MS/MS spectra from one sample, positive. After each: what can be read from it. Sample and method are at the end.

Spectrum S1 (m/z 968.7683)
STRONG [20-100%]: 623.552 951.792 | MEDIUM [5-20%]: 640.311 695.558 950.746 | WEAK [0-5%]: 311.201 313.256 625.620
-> Ion C63H102NO6+, likely [M+NH4]+ of C63H98O6; structure open. A better scan would help confirm this. (p = 0.75). Retention time: 64.7 min.
Peak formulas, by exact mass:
695.558 = C45H75O5+
623.552 = C46H71+

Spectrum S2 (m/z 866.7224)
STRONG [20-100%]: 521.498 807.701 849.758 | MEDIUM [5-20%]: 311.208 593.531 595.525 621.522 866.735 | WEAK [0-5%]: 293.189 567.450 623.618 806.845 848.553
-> Best ion formula, uncertain: C55H96NO6+. Retention time: 63.7 min.

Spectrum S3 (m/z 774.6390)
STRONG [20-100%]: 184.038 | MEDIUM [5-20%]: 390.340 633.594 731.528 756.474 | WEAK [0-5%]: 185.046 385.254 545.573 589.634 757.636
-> Probably PC O-36:1, C44H88NO7P, as [M+H]+. A better scan would help confirm this. (p = 0.71). Retention time: 64.2 min.
Peak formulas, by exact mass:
633.594 = C38H82O4P+ (C6H7NO3 lost)
184.038 = C4H11NO5P+

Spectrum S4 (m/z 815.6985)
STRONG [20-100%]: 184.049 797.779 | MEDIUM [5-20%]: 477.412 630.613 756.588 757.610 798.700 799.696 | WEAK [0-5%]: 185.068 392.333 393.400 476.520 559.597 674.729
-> A weak lead: SM 42:1;O2, C47H96N2O6P, [M]+. (p = 0.68). Retention time: 63.5 min.
Peak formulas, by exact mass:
630.613 = C46H78+•

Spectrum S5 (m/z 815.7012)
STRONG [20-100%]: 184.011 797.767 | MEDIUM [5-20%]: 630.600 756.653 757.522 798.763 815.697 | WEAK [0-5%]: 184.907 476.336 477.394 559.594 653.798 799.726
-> Best ion formula, uncertain: C47H96N2O6P+. A better scan would help confirm this. Retention time: 64.6 min.

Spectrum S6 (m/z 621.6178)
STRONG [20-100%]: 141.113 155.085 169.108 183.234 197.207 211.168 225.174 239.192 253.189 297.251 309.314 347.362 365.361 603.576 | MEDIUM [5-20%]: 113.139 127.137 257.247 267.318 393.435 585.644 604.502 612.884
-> Best ion formula, uncertain: C41H81O3+. A better scan would help confirm this. Much of the strong signal is not assigned to this ion. Retention time: 64.5 min.

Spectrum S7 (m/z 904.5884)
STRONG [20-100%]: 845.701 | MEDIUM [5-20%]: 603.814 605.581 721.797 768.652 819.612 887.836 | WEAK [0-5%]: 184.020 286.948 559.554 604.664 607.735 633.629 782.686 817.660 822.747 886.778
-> Best ion formula, uncertain: C47H87NO13P+. A better scan would help confirm this. Much of the strong signal is not assigned to this ion. Retention time: 63.3 min.

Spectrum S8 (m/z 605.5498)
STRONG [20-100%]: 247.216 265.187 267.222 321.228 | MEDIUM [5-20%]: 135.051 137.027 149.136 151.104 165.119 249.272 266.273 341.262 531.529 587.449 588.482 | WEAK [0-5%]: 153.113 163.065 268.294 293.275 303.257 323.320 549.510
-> Best ion formula, uncertain: C39H73O4+. Much of the strong signal is not assigned to this ion. Retention time: 64.5 min.

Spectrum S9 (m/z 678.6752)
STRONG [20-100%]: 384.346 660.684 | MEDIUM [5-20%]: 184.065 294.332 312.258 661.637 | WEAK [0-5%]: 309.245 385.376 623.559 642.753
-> Best ion formula, uncertain: C44H88NO3+. A better scan would help confirm this. Retention time: 63.0 min.

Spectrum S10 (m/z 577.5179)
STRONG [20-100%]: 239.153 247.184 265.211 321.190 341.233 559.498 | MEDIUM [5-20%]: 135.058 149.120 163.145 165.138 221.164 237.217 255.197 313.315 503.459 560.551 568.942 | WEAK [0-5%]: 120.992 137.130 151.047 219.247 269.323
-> Composition C37H69O4+; not identified further. A better scan would help confirm this. Much of the strong signal is not assigned to this ion. Retention time: 62.7 min.

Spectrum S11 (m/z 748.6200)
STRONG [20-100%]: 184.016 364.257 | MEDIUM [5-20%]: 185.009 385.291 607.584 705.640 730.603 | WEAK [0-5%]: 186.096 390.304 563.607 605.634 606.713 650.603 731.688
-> Best ion formula, uncertain: C42H87NO7P+. Likely class: Glycerophospholipids. (p = 0.73). Retention time: 63.4 min.
Peak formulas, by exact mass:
184.016 = C7H7NO3P+

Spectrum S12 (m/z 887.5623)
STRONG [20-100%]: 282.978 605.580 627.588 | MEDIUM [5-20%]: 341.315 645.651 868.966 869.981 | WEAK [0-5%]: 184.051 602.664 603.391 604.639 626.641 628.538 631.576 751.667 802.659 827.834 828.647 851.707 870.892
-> Composition C45H85NaO13P+; not identified further. A better scan would help confirm this. Retention time: 62.8 min.

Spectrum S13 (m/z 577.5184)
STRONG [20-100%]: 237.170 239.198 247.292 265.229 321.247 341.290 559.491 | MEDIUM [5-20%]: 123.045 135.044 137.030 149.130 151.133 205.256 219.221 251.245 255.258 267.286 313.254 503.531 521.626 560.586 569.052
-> Best ion formula, uncertain: C37H69O4+. Much of the strong signal is not assigned to this ion. Retention time: 63.7 min.

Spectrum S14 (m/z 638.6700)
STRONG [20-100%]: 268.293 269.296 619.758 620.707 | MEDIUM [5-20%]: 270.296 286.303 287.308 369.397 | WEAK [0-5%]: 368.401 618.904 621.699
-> Likely inorganic or metal-containing ion. A better scan would help confirm this. (p = 0.64). Retention time: 63.0 min.

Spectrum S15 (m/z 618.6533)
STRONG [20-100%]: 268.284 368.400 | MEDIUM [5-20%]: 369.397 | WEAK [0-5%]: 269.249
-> Composition C42H84NO+; not identified further. A better scan would help confirm this. (p = 0.94). Retention time: 62.8 min.

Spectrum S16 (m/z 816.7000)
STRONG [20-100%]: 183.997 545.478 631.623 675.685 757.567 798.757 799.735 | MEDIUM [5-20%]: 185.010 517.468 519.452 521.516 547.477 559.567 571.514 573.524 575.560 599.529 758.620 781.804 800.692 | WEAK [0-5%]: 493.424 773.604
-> Best ion formula, uncertain: C47H96N2O6P+. What was isolated is the M+1 isotope of that ion. Retention time: 63.4 min.

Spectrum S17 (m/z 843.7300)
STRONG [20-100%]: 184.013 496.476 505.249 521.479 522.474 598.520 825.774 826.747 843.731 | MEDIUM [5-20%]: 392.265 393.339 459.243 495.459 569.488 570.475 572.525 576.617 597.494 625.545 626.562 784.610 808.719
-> Best ion formula, uncertain: C53H96NO6+. What was isolated is the M+1 isotope of that ion. Retention time: 64.1 min.

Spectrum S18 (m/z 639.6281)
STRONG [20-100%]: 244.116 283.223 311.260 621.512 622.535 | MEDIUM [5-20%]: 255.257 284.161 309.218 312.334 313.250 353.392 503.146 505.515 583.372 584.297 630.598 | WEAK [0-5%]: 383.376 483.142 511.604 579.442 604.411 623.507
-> Best ion formula, uncertain: C41H83O4+. A better scan would help confirm this. Much of the strong signal is not assigned to this ion. Retention time: 64.7 min.

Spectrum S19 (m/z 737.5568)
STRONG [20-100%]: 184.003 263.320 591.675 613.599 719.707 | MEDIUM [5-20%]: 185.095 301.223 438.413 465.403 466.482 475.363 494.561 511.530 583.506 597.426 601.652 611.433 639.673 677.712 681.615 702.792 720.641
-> Best ion formula, uncertain: C42H78N2O6P+. A better scan would help confirm this. Retention time: 63.2 min.

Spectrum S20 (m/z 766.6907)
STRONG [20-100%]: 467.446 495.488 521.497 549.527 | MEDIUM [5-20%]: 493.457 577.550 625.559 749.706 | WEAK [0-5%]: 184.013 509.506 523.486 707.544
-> Best ion formula, uncertain: C47H92NO6+. A better scan would help confirm this. Retention time: 64.2 min.

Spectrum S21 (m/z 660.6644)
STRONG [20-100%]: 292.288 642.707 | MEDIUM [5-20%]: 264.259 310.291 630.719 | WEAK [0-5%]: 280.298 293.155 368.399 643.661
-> Best ion formula, uncertain: C44H86NO2+. Much of the strong signal is not assigned to this ion. Retention time: 63.0 min.

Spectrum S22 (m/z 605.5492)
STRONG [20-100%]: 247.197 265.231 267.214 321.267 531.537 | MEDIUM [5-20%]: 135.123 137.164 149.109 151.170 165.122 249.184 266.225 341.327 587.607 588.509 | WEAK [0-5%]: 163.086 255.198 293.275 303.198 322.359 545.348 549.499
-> Composition C39H73O4+; not identified further. A better scan would help confirm this. Much of the strong signal is not assigned to this ion. Retention time: 63.5 min.

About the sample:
Organism: Homo sapiens
Acquired on: LTQ Orbitrap Velos
Preparation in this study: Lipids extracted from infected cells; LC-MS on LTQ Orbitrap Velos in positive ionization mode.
Time: 48 h post-infection
Treatment: icSARS-CoV delta ORF6 mutant infection
Strain: 2B4
Method: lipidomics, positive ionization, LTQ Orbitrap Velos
Dose: MOI 5
Material: cells
Project: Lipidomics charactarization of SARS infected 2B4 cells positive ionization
Tags: proteomics
MassIVE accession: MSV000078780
